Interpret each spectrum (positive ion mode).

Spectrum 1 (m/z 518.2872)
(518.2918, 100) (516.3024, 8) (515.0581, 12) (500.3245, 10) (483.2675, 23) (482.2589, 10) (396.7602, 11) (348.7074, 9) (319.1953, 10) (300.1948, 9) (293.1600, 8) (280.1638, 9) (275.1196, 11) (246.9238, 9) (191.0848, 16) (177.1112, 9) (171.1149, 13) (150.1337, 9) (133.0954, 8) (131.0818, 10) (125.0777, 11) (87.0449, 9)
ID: Low-mass fragments fit 87.0449 C4H7O2+. No confident formula. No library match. It comes off at 4.3 min.

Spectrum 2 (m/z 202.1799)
(202.1796, 100) [C11H24NO2+ (precursor)] (185.1744, 3) (184.1688, 16) [C11H22NO+ (loss of H2O)] (183.1743, 3) (175.1909, 4) (174.1852, 34) [C10H24NO+ (loss of CO)] (157.1819, 3) (156.9848, 4) (156.1754, 7) (152.9335, 3) (143.0489, 3) (142.8461, 4) (97.9884, 3)
ID: C11H24NO2+; most likely C11H23NO2 as [M+H]+. No structure assigned. A better scan would help confirm this. It comes off at 4.3 min.

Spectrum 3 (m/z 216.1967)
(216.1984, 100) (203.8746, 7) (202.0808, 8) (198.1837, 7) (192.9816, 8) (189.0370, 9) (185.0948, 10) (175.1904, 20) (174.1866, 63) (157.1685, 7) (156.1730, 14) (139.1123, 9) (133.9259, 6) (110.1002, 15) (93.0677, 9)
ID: Mass differences fit C2H2O to 174.1866. No confident formula. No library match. It comes off at 4.5 min.

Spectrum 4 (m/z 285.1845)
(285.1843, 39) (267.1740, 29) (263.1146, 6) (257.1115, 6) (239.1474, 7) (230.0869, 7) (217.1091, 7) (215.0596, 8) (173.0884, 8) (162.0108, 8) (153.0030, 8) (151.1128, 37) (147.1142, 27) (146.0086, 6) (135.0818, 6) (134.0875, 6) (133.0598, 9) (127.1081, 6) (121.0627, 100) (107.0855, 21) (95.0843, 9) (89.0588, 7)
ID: The ion is C19H25O2+. Much of the strong signal is not assigned to this ion. It comes off at 4.4 min.

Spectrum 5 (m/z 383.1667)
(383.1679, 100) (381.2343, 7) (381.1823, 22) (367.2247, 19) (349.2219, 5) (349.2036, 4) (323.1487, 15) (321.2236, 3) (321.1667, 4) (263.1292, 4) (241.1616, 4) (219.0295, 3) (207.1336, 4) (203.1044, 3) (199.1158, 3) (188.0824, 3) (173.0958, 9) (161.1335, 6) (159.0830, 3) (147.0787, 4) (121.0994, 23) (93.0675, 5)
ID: Ion formula probably C17H28NaO8+. A better scan would help confirm this. It comes off at 4.6 min.

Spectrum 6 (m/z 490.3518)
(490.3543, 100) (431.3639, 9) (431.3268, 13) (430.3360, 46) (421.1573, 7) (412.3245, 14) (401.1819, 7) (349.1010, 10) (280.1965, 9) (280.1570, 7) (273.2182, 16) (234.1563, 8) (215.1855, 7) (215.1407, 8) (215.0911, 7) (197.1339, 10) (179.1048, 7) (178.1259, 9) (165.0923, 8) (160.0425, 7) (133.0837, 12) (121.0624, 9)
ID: Ion formula probably C29H48NO5+. A better scan would help confirm this. It comes off at 4.4 min.

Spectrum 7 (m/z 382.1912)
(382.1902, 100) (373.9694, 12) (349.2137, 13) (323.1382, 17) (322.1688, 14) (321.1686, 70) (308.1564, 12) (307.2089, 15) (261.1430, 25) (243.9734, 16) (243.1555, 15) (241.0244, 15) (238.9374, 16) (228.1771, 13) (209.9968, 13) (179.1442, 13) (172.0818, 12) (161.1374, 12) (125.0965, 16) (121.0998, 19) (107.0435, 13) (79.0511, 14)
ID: Ion formula probably C22H25FN3O2+. A better scan would help confirm this. It comes off at 4.6 min.

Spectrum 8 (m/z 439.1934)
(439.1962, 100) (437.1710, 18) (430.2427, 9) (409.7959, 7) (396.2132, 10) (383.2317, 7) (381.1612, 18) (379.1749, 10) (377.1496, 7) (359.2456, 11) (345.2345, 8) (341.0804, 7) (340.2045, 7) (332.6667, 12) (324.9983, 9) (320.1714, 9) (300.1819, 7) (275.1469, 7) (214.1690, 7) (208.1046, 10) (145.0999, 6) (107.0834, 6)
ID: Ion formula probably C20H32NaO9+. A better scan would help confirm this. It comes off at 4.3 min.

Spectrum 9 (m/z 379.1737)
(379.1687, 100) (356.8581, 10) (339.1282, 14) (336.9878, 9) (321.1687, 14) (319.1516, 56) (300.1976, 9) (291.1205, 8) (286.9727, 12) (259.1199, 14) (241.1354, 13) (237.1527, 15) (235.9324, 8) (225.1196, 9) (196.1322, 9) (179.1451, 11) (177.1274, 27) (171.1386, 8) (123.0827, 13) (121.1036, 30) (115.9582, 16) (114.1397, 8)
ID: Mass differences fit C2H4O2 to 319.1516. Low-mass fragments fit 171.1386 C10H19O2+. No confident formula. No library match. It comes off at 4.6 min.

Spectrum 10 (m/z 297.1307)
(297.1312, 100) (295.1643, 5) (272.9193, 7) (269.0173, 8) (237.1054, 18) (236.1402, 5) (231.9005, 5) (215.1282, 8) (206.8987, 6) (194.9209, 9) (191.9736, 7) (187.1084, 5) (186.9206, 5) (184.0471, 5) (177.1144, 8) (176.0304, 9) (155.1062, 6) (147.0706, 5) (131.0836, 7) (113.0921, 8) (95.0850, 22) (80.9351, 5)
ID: Ion formula probably C13H22NaO6+. It comes off at 4.3 min.

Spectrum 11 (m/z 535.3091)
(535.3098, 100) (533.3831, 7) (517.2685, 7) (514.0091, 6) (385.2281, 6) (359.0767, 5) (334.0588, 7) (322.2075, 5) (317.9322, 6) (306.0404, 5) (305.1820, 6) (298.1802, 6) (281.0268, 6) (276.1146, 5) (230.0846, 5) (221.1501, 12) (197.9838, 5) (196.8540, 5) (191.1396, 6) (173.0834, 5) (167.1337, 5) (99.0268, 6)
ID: Ion formula probably C24H48NaO11+. This ion alone may not settle the call. It comes off at 4.3 min.

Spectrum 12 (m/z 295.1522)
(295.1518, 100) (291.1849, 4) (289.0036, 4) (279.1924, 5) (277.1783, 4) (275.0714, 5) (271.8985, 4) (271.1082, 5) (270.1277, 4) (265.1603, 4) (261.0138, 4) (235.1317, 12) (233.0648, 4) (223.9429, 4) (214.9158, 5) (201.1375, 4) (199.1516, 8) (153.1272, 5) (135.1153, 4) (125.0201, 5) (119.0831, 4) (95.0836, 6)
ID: Ion formula probably C14H24NaO5+. A better scan would help confirm this. It comes off at 4.3 min.

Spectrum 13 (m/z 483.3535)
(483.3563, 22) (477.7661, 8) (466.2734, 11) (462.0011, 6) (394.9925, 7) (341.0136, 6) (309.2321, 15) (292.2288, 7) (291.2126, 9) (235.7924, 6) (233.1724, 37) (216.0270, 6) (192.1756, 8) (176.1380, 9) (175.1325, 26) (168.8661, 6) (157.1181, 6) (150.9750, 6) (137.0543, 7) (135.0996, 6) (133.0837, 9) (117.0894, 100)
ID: The ion is C24H51O9+. A better scan would help confirm this. Much of the strong signal is not assigned to this ion. It comes off at 4.4 min.

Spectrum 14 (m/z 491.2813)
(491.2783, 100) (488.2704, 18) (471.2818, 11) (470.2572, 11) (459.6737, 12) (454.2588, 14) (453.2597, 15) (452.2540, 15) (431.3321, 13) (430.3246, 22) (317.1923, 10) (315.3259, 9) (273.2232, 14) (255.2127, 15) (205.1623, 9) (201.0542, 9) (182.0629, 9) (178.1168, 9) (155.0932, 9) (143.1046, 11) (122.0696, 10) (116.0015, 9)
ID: Ion formula probably C22H44NaO10+. This ion alone may not settle the call. It comes off at 4.3 min.

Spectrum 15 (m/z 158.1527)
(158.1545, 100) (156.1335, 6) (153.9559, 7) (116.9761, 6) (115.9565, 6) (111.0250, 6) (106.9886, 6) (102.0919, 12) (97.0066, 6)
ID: Ion formula probably C9H20NO+. A better scan would help confirm this. It comes off at 4.3 min.

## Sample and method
Source: Homo sapiens
MS platform: maXis
Study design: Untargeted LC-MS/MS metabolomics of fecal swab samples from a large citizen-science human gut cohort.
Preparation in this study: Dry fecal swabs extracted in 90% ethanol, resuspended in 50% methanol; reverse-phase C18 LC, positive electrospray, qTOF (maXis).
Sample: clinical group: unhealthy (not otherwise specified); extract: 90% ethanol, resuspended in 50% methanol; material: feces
Project: AmericanGut3K dataset
Tags: Fecal
Accession: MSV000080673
